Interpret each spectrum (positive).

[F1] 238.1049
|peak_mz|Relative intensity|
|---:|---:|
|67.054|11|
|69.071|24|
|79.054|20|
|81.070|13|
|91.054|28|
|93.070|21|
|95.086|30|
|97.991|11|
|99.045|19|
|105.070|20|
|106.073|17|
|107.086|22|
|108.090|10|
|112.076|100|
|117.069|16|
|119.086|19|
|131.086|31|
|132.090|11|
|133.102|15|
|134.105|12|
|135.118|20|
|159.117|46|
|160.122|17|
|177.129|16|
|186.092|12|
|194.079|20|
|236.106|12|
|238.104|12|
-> By mass alone: 112.076 C6H10NO+, 107.086 C8H11+, 95.086 C7H11+, 93.070 C7H9+, 69.071 C5H9+. No confident formula. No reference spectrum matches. It comes off at 999 s.

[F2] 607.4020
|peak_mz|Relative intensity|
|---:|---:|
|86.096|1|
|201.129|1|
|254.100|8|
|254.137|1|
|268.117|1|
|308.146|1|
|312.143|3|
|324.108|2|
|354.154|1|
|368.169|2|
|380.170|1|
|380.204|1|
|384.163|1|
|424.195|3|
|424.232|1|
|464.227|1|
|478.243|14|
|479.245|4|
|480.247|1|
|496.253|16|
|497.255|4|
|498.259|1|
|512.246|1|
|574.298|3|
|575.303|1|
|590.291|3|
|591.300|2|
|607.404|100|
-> Ion formula probably C29H60NaO11+. This ion alone may not settle the call. It comes off at 1007 s.

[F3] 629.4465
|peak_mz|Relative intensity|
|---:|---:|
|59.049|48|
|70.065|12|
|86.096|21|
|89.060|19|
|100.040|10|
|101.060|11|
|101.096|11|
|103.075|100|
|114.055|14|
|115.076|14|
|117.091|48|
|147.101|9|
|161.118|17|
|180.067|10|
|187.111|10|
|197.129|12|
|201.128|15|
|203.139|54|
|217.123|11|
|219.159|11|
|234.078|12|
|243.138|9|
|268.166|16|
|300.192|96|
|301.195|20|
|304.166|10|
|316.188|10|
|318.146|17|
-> By mass alone: 117.091 C6H13O2+, 103.075 C5H11O2+, 89.060 C4H9O2+, 86.096 C5H12N+, 59.049 C3H7O+. Commonly read as 89.060 (polyethylene glycol unit), 86.096 (leucine or isoleucine immonium), though other structures fit. Ranked ion formulas (unconfirmed): C32H61N4O8+ 0.29. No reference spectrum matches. It comes off at 1001 s.

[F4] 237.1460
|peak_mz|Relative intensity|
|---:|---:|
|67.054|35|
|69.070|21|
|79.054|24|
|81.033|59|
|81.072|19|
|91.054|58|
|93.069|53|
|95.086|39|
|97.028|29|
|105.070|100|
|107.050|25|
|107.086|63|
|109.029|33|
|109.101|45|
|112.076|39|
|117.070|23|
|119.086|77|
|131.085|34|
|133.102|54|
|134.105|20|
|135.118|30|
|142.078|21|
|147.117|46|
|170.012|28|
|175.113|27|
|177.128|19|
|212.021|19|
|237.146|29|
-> Ion formula probably C12H22NaO3+. This spectrum alone may not be enough to confirm it. It comes off at 1009 s.

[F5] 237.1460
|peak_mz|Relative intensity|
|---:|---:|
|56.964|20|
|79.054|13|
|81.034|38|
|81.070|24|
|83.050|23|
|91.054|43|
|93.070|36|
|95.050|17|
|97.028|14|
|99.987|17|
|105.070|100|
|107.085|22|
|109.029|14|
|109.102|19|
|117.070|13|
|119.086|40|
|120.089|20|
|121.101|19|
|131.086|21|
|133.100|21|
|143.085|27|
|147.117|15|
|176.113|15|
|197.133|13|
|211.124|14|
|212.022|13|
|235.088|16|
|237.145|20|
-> Ion formula probably C12H22NaO3+. This spectrum alone may not be enough to confirm it. It comes off at 1013 s.

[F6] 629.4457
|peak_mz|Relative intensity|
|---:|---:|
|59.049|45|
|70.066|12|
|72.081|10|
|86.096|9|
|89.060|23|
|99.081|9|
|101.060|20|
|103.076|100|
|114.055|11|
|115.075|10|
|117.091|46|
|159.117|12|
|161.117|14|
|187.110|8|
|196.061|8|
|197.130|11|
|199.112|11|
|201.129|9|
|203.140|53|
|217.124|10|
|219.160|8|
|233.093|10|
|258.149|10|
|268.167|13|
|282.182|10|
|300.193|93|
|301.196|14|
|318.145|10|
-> By mass alone: 117.091 C6H13O2+, 103.076 C5H11O2+, 101.060 C5H9O2+, 89.060 C4H9O2+, 59.049 C3H7O+. Commonly read as 89.060 (polyethylene glycol unit), though other structures fit. Ranked ion formulas (unconfirmed): C32H61N4O8+ 0.08. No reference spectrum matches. It comes off at 1000 s.

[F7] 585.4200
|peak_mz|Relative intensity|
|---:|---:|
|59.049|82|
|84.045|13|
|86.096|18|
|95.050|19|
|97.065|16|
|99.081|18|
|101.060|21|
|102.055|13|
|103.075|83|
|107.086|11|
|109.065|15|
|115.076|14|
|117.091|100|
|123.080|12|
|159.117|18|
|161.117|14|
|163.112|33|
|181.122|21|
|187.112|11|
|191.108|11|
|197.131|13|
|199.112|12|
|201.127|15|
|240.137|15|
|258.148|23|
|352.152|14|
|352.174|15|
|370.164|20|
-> By mass alone: 163.112 C11H15O+, 117.091 C6H13O2+, 103.075 C5H11O2+, 95.050 C6H7O+, 59.049 C3H7O+. No confident formula. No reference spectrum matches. It comes off at 1009 s.

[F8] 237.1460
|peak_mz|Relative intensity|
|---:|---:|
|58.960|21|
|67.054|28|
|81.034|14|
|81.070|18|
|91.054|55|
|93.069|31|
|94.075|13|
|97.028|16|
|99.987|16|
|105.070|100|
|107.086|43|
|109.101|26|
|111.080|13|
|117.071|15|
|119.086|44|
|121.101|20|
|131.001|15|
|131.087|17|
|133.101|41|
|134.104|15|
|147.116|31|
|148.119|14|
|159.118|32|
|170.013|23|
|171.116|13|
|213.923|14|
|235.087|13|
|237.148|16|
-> Ion formula probably C12H22NaO3+. This spectrum alone may not be enough to confirm it. It comes off at 1010 s.

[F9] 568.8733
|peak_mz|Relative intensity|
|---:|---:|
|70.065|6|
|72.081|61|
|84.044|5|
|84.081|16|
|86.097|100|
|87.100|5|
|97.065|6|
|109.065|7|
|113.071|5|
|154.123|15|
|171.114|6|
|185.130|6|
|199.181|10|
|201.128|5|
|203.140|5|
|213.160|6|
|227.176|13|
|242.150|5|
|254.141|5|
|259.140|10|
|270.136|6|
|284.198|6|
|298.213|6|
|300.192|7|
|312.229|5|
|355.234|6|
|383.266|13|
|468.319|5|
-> By mass alone: 154.123 C9H16NO+, 109.065 C7H9O+, 86.097 C5H12N+, 84.081 C5H10N+, 72.081 C4H10N+. Commonly read as 86.097 (leucine or isoleucine immonium), 84.081 (lysine or pipecolate immonium), though other structures fit. No confident formula. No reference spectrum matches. It comes off at 1015 s.

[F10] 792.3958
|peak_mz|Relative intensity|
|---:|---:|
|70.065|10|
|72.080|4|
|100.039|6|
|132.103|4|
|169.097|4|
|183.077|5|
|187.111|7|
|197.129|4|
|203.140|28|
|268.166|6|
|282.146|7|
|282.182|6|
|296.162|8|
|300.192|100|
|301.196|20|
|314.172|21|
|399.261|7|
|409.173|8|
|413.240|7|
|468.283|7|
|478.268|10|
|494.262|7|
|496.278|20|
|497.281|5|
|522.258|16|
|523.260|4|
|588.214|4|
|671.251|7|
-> By mass alone: 100.039 C4H6NO2+, 70.065 C4H8N+. No confident formula. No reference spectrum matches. It comes off at 1010 s.

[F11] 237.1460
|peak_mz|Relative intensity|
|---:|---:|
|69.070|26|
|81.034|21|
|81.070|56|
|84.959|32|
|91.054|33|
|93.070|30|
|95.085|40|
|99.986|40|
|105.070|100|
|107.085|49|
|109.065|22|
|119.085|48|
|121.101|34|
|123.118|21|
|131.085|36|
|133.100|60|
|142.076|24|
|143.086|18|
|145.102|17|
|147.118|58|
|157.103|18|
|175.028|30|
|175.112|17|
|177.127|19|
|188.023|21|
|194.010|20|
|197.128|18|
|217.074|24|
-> Ion formula probably C12H22NaO3+. This spectrum alone may not be enough to confirm it. It comes off at 1014 s.

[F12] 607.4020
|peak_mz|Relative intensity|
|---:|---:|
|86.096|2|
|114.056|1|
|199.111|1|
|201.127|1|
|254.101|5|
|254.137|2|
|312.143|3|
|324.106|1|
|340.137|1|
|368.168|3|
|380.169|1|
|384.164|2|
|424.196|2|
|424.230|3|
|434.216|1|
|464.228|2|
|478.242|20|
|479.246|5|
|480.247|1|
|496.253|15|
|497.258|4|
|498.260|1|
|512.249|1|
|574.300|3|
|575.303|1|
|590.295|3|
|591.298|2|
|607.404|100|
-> Ion formula probably C29H60NaO11+. This ion alone may not settle the call. It comes off at 1006 s.

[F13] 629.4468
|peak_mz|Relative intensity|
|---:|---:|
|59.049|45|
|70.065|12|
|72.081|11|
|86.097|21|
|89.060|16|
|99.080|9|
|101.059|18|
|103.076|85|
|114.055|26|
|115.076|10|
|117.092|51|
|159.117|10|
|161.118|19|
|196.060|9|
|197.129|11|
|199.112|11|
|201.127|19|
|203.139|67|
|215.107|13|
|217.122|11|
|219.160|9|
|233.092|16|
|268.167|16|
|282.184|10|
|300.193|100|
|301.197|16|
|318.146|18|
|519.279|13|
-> By mass alone: 117.092 C6H13O2+, 114.055 C5H8NO2+, 103.076 C5H11O2+, 86.097 C5H12N+, 59.049 C3H7O+. Commonly read as 86.097 (leucine or isoleucine immonium), though other structures fit. Ranked ion formulas (unconfirmed): C32H61N4O8+ 0.16. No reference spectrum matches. It comes off at 998 s.

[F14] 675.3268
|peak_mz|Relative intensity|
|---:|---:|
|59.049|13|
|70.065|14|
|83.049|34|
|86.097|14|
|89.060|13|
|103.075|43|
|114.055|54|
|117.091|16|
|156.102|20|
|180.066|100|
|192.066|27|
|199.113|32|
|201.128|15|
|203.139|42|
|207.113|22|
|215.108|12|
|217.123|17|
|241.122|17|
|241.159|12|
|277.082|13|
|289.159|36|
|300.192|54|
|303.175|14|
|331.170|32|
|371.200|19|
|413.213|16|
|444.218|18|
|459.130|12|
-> By mass alone: 156.102 C8H14NO2+, 117.091 C6H13O2+, 114.055 C5H8NO2+, 103.075 C5H11O2+, 83.049 C5H7O+. No confident formula. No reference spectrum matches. It comes off at 1017 s.

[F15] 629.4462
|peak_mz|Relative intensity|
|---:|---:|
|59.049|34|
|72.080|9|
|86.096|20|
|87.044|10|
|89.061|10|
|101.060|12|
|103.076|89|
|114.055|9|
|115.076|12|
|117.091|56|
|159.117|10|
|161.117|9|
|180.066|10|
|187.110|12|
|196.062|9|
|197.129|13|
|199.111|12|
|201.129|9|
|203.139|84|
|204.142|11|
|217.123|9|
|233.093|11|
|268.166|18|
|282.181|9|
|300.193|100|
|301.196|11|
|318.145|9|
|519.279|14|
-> By mass alone: 117.091 C6H13O2+, 103.076 C5H11O2+, 101.060 C5H9O2+, 86.096 C5H12N+, 59.049 C3H7O+. Commonly read as 86.096 (leucine or isoleucine immonium), though other structures fit. Ranked ion formulas (unconfirmed): C32H61N4O8+ 0.11. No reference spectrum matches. It comes off at 997 s.

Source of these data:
Sample origin: Streptomyces
Acquired on: maXis
Preparation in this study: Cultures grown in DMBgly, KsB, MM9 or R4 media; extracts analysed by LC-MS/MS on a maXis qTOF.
Sample: medium: R4; strain: DH12
Data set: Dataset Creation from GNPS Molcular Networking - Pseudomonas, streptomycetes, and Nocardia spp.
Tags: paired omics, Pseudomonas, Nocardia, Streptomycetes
